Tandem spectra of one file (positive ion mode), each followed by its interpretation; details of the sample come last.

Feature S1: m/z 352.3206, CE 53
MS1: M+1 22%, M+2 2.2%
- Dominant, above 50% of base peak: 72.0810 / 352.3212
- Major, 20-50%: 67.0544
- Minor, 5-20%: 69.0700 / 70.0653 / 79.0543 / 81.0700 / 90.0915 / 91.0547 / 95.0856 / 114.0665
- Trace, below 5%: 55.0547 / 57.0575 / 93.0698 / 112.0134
[M+H]+ of C22H41NO2; a weak lead is 2-(dimethylamino)ethyl (9Z,12Z)-octadeca-9,12-dienoate, CCCCCC=CCC=CCCCCCCCC(=O)OCCN(C)C or something close to it. Class: Fatty Acyls. Confidence 0.56. It comes off at 22.2 min.
Peak assignments: 352.3212 C22H42NO2+ precursor; 95.0856 C7H11+; 93.0698 C7H9+; 91.0547 C7H7+; 90.0915 C4H12NO+; 81.0700 C6H9+; 79.0543 C6H7+; 72.0810 C4H10N+; 70.0653 C4H8N+; 69.0700 C5H9+; 67.0544 C5H7+; 55.0547 C4H7+
Chance of each structure for C22H41NO2 [M+H]+: 2-(dimethylamino)ethyl (9Z,12Z)-octadeca-9,12-dienoate, CCCCCC=CCC=CCCCCCCCC(=O)OCCN(C)C: 56%; N-(1-hydroxybutan-2-yl)octadeca-9,12-dienamide, CCCCCC=CCC=CCCCCCCCC(=O)NC(CC)CO: 5%; other: 39%

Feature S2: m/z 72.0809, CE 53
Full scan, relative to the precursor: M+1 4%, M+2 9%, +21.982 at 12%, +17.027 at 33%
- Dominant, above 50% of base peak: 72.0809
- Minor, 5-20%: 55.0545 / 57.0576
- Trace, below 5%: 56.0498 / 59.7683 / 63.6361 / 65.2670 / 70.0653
Ion formula C4H10N+; adduct and structure open. Confidence 1.00. It comes off at 22.2 min.
Peak assignments: 72.0809 C4H10N+ precursor; 56.0498 C3H6N+ loss of CH4; 55.0545 C4H7+ loss of NH3

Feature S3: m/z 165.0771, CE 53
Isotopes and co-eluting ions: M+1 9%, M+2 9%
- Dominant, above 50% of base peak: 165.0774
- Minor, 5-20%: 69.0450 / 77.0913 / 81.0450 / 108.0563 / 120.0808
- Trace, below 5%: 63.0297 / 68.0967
Ion formula C7H9N4O+; adduct and structure open. A better scan would help confirm this. It comes off at 22.2 min.

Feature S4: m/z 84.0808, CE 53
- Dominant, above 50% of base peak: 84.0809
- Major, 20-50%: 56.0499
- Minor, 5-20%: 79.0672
Ion formula C5H10N+; adduct and structure open. A better scan would help confirm this. Confidence 0.98. The spectrum may be mixed. It comes off at 22.2 min.
Peak assignments: 84.0809 C5H10N+ precursor; 56.0499 C3H6N+ loss of C2H4
Chance of each structure for C5H11NO [M+H-H2O]+: Prolinol, OCC1CCCN1: 16%; other: 84%

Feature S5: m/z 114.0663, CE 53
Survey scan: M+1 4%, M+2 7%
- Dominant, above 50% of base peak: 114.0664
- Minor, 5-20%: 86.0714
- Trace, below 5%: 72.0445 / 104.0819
Likely Creatinine, CN1CC(=O)NC1=N (C4H7N3O, [M+H]+). Confidence 0.71. It comes off at 22.3 min.
Peak assignments: 114.0664 C4H8N3O+ precursor; 86.0714 C3H8N3+ loss of CO; 72.0445 C3H6NO+ loss of CH2N2
Chance of each structure: Creatinine, CN1CC(=O)NC1=N as [M+H]+: 71%; Creatine, CN(CC(=O)O)C(=N)N as [M+H-H2O]+: 5%; other: 24%

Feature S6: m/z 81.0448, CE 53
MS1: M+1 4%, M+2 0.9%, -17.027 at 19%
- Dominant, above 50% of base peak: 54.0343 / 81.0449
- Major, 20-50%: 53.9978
C4H5N2+; most likely C4H4N2 as [M+H]+. No structure assigned. Confidence 0.71. It comes off at 22.3 min.
Peak assignments: 81.0449 C4H5N2+ precursor; 54.0343 C3H4N+ loss of HCN
Chance of each structure for C4H4N2 [M+H]+: Pyrimidine, c1cncnc1: 35%; Pyrazine, c1cnccn1: 11%; Pyridazine, c1ccnnc1: 5%; other: 49%

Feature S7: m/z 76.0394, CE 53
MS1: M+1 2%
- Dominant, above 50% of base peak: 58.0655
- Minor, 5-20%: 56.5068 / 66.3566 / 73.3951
Ion formula C2H6NO2+; adduct and structure open. A better scan would help confirm this. Much of the strong signal is not assigned to this ion. It comes off at 22.3 min.

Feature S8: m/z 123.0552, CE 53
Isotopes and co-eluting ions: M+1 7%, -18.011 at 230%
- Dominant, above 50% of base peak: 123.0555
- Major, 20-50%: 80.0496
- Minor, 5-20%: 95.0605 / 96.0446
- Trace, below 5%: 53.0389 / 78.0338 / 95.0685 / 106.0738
[M+H]+ of C6H6N2O; best candidate, uncertain: Nicotinamide, NC(=O)c1cccnc1. Confidence 0.63. It comes off at 22.3 min.
Peak assignments: 123.0555 C6H7N2O+ precursor; 96.0446 C5H6NO+ loss of HCN; 95.0605 C5H7N2+ loss of CO; 80.0496 C5H6N+ loss of HNCO; 78.0338 C5H4N+ loss of CH3NO; 53.0389 C4H5+ loss of C2H2N2O
Chance of each structure for C6H6N2O [M+H]+: Nicotinamide, NC(=O)c1cccnc1: 63%; other: 37%

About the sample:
MS platform: Thermo Q Exactive Orbitrap
Run type: pooled QC
Sample metadata: treatment group: Quality Control; sample source: Quality Control; chromatography: HILIC; Merck SeQuant ZIC-HILIC (150 x 2.1 mm, 5 µm); material: Duodenum
Project: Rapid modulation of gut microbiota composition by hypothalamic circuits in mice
